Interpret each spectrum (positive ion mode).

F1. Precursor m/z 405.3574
89.0582:74 90.0635:13 97.1034:9 107.0680:11[C4H11O3+] 133.0834:43 141.1622:11[C10H21+] 177.1059:16 195.1205:93[C8H19O5+] 283.2610:15 405.3568:100[C23H49O5+ precursor]
Annotation: C23H49O5+; most likely C23H48O5 as [M+H]+. No structure assigned. This scan alone may not settle the call. Retention time: 460 s.
Chance of each structure for C23H48O5 [M+H]+: 2-[2-[2-(2-pentadecoxyethoxy)ethoxy]ethoxy]ethanol, CCCCCCCCCCCCCCCOCCOCCOCCOCCO, p=0.37; CC(C)CCCC(C)CCCC(C)CCOCCOCCOCCOCCO, p=0.03; not listed, p=0.60

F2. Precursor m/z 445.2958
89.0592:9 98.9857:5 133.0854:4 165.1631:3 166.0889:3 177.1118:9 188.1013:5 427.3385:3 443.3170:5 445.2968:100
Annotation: Small ions: 165.1631 C12H21+, 89.0592 C4H9O2+. Commonly read as 89.0592 (polyethylene glycol unit), though other structures fit. No formula scored well. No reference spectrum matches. Retention time: 447 s.

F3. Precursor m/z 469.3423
146.0589:13[C9H8NO+] 159.0909:24[C10H11N2+] 188.0693:51[C11H10NO2+] 189.0730:8 205.0947:62[C11H13N2O2+] 206.0998:9 423.3410:8 467.3086:100 467.8086:32 469.3407:28[C29H45N2O3+ precursor]
Annotation: Tentatively the lipid FA 18:1 amide of tryptophan (C29H44N2O3, [M+H]+). Retention time: 446 s.

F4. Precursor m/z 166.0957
84.0430:5[C4H6NO+] 107.0609:15[C6H7N2+] 120.0650:8 123.0881:11 124.0847:37[C6H10N3+] 142.9694:7 148.0929:5 149.0726:6 166.0958:100[C8H12N3O+ precursor]
Annotation: C8H12N3O+; most likely C8H11N3O as [M+H]+. No structure assigned. This scan alone may not settle the call. Retention time: 428 s.

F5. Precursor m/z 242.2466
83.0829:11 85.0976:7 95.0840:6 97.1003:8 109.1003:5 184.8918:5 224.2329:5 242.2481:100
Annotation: Composition C15H32NO+; not identified further. This scan alone may not settle the call. Retention time: 455 s.

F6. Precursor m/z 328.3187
121.0972:9 229.1522:11 237.0878:9 262.1448:7 264.1257:12 267.2666:12[C18H35O+] 268.2595:6[C17H34NO+] 310.3109:29[C20H40NO+] 311.2924:5[C20H39O2+] 328.3190:100[C20H42NO2+ precursor]
Annotation: Composition C20H42NO2+; not identified further. Retention time: 447 s.

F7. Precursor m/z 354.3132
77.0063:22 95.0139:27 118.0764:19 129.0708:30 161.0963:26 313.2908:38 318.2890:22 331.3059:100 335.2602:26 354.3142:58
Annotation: Composition C23H41NNa+; not identified further. This ion alone may not settle the call. Some main peaks are unassigned, so the spectrum may be mixed. Retention time: 425 s.

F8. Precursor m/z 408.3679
85.1004:8[C6H13+] 89.0590:12 107.0694:6[C4H11O3+] 133.0844:27 177.1134:9 195.1193:11[C8H19O5+] 347.3155:8[C20H43O4+] 391.3415:100[C22H47O5+] 392.2122:5 392.3459:30
Annotation: Tentatively 2-[2-[2-(2-tetradecoxyethoxy)ethoxy]ethoxy]ethanol, CCCCCCCCCCCCCCOCCOCCOCCOCCO or a related isomer (C22H46O5, [M+NH4]+). Class: Organooxygen compounds. Retention time: 441 s.
Chance of each structure for C22H46O5 [M+NH4]+: 2-[2-[2-(2-tetradecoxyethoxy)ethoxy]ethoxy]ethanol, CCCCCCCCCCCCCCOCCOCCOCCOCCO, p=0.60; not listed, p=0.40

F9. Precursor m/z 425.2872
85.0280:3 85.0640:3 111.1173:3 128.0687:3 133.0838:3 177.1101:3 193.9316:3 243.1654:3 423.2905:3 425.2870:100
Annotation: Ion formula probably C24H41O6+. This scan alone may not settle the call. Retention time: 451 s.

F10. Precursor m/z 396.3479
85.0604:4 86.0952:50[C5H12N+] 87.0970:5 132.1008:100[C6H14NO2+] 133.0987:9[C10H13+] 135.1145:5[C10H15+] 295.0505:6 298.2768:4 352.3583:4[C23H46NO+] 396.3459:46[C24H46NO3+ precursor]
Annotation: Likely the lipid FA 18:1 amide of leucine (C24H45NO3, [M+H]+). Retention time: 460 s.

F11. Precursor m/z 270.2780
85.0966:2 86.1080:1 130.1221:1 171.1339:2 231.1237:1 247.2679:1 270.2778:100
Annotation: Ion formula probably C17H36NO+. This scan alone may not settle the call. Retention time: 460 s.

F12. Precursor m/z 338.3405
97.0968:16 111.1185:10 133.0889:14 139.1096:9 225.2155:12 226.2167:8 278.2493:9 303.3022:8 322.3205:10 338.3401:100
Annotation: Composition C22H44NO+; not identified further. This scan alone may not settle the call. Retention time: 428 s.

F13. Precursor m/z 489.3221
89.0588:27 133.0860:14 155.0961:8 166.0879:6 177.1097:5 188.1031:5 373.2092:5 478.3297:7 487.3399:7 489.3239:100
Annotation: Small ions: 89.0588 C4H9O2+. Commonly read as 89.0588 (polyethylene glycol unit), though other structures fit. No formula scored well. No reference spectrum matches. Retention time: 443 s.

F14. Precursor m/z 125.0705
97.0754:33[C5H9N2+] 107.0600:100[C6H7N2+]
Annotation: C6H9N2O+; most likely C6H8N2O as [M+H]+. No structure assigned. This scan alone may not settle the call. Retention time: 428 s.
Chance of each structure for C6H8N2O [M+H]+: 1-(1-methylpyrazol-4-yl)ethanone, CC(=O)c1cnn(C)c1, p=0.12; 1-(1-methylimidazol-2-yl)ethanone, CC(=O)c1nccn1C, p=0.05; 1-(5-methylimidazol-1-yl)ethanone, CC(=O)n1cncc1C, p=0.04; not listed, p=0.79

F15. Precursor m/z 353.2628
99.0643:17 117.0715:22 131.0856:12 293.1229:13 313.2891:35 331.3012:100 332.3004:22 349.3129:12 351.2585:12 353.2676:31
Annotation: Ion formula probably C19H38NaO4+. This ion alone may not settle the call. Some main peaks are unassigned, so the spectrum may be mixed. Retention time: 433 s.

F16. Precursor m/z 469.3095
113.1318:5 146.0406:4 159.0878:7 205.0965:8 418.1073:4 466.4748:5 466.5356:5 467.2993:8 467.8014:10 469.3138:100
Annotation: Ion formula probably C26H45O7+. This scan alone may not settle the call. Retention time: 450 s.

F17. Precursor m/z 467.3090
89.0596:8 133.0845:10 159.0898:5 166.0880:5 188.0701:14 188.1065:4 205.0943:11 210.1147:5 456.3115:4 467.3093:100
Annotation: Ion formula probably C23H48O7P+. This scan alone may not settle the call. Retention time: 446 s.

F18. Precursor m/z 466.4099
85.0999:6[C6H13+] 89.0585:19 133.0853:13 177.1107:9 239.1480:16[C10H23O6+] 299.2905:9 449.3817:100[C25H53O6+] 450.3811:24 451.3755:6 466.4043:10[C25H56NO6+ precursor]
Annotation: Tentatively CCCCCCCCCCCCCCCOCCOCCOCCOCCOCCO or a related isomer (C25H52O6, [M+NH4]+). Class: Organooxygen compounds. Retention time: 459 s.
Chance of each structure for C25H52O6 [M+NH4]+: CCCCCCCCCCCCCCCOCCOCCOCCOCCOCCO, p=0.54; not listed, p=0.46

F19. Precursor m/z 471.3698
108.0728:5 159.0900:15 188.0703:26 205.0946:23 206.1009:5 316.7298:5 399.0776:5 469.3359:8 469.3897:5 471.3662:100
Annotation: Ion formula probably C27H51O6+. This scan alone may not settle the call. Retention time: 448 s.

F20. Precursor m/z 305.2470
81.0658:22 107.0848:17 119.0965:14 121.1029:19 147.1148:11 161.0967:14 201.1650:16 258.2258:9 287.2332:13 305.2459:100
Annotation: Composition C20H33O2+; not identified further. Retention time: 435 s.

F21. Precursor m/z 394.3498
85.0997:8[C6H13+] 89.0594:16 107.0693:7[C4H11O3+] 133.0837:20 177.1082:6 195.1215:24[C8H19O5+] 196.1181:5[C7H18NO5+] 377.3259:100[C21H45O5+] 378.2977:7 378.3351:14
Annotation: C21H48NO5+; most likely C21H44O5 as [M+NH4]+. No structure assigned. Class: Organooxygen compounds. Retention time: 422 s.
Chance of each structure for C21H44O5 [M+NH4]+: 2-[2-[2-(2-tridecoxyethoxy)ethoxy]ethoxy]ethanol, CCCCCCCCCCCCCOCCOCCOCCOCCO, p=0.25; 2-[2-[2-[2-(11-methyldodecoxy)ethoxy]ethoxy]ethoxy]ethanol, CC(C)CCCCCCCCCCOCCOCCOCCOCCO, p=0.03; not listed, p=0.72

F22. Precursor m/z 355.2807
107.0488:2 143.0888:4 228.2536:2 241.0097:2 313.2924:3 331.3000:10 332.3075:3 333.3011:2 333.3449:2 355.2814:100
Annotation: Ion formula probably C21H39O4+. This scan alone may not settle the call. Retention time: 424 s.

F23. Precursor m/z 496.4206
85.0989:12[C6H13+] 89.0592:60 133.0844:35 177.1082:15 283.1736:31[C12H27O7+] 285.2744:14 479.3937:100[C26H55O7+] 480.3926:21 481.3914:12 496.4161:35[C26H58NO7+ precursor]
Annotation: Tentatively 3,6,9,12,15,18-Hexaoxadotriacontan-1-ol, CCCCCCCCCCCCCCOCCOCCOCCOCCOCCOCCO or a related isomer (C26H54O7, [M+NH4]+). Class: Organooxygen compounds. Retention time: 437 s.
Chance of each structure for C26H54O7 [M+NH4]+: 3,6,9,12,15,18-Hexaoxadotriacontan-1-ol, CCCCCCCCCCCCCCOCCOCCOCCOCCOCCOCCO, p=0.65; not listed, p=0.35

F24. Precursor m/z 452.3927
89.0569:14 98.9830:10 133.0858:10 177.1128:5 239.1464:19[C10H23O6+] 329.3014:3 435.3684:100[C24H51O6+] 436.3682:29 450.2977:6 452.3906:8[C24H54NO6+ precursor]
Annotation: C24H54NO6+; most likely C24H50O6 as [M+NH4]+. No structure assigned. Class: Organooxygen compounds. This scan alone may not settle the call. Retention time: 439 s.
Chance of each structure for C24H50O6 [M+NH4]+: CCCCCCCCCCCCCCOCCOCCOCCOCCOCCO, p=0.47; not listed, p=0.53

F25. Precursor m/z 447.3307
98.9833:10 99.0787:5[C6H11O+] 113.0941:7[C7H13O+] 183.1710:17[C12H23O+] 184.1782:6 281.1487:12 283.2615:100[C18H35O2+] 284.2661:15 420.7430:5 445.5475:7
Annotation: Ion formula probably C24H47O7+. This scan alone may not settle the call. Retention time: 451 s.
Chance of each structure for C24H46O7 [M+H]+: 2-[2-[2-(2-hexadecanoyloxyethoxy)ethoxy]ethoxy]acetic acid, CCCCCCCCCCCCCCCC(=O)OCCOCCOCCOCC(=O)O, p=0.15; CCCCCCC(O)CCCCCCCCCCC(=O)OC(CO)C1OCC(O)C1O, p=0.03; CCCCCCCCCCCCCCCC(=O)OCCOCC(O)C1OCC(O)C1O, p=0.03; not listed, p=0.79

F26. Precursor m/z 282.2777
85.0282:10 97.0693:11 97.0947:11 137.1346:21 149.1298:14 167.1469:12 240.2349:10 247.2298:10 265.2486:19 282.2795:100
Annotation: Ion formula probably C18H36NO+. Retention time: 434 s.

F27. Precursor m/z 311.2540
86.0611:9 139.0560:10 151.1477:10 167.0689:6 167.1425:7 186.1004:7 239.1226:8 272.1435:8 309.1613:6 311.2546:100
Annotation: Ion formula probably C19H35O3+. This scan alone may not settle the call. Retention time: 423 s.

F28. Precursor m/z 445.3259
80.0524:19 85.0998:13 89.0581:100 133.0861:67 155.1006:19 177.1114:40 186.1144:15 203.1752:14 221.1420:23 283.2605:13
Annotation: Small ions: 89.0581 C4H9O2+, 85.0998 C6H13+. Commonly read as 89.0581 (polyethylene glycol unit), though other structures fit. No formula scored well. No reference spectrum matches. Retention time: 445 s.

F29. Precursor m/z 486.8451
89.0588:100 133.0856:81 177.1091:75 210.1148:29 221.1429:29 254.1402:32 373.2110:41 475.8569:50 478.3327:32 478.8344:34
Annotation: Small ions: 89.0588 C4H9O2+. Commonly read as 89.0588 (polyethylene glycol unit), though other structures fit. No formula scored well. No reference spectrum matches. Retention time: 443 s.

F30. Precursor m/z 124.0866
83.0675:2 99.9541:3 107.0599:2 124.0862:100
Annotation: C6H10N3+; most likely C6H9N3 as [M+H]+. No structure assigned. Retention time: 448 s.

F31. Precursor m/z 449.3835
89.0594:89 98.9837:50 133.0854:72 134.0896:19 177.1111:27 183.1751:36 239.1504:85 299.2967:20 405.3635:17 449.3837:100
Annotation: Ion formula probably C25H53O6+. This scan alone may not settle the call. Retention time: 459 s.

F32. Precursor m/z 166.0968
83.0603:22[C4H7N2+] 110.0310:8 120.0613:4 124.0857:53[C6H10N3+] 125.0845:7 137.0793:6 142.9714:5 148.0815:6 166.0965:100[C8H12N3O+ precursor]
Annotation: C8H12N3O+; most likely C8H11N3O as [M+H]+. No structure assigned. This scan alone may not settle the call. Retention time: 453 s.

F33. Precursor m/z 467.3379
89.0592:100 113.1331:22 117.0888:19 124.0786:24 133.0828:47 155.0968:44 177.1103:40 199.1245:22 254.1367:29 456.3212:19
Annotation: Ion formula probably C27H47O6+. This scan alone may not settle the call. Retention time: 443 s.

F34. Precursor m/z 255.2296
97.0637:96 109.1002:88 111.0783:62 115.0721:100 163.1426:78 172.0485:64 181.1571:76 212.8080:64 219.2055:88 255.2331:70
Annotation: Composition C16H31O2+; not identified further. This scan alone may not settle the call. Some main peaks are unassigned, so the spectrum may be mixed. Retention time: 430 s.

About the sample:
Organism: Homo sapiens
Instrument: maXis
Study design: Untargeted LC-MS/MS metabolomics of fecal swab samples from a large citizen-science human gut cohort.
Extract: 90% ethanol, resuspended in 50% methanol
Material: feces
Clinical group: unhealthy (not otherwise specified)
Study: AmericanGut3K dataset
Accession: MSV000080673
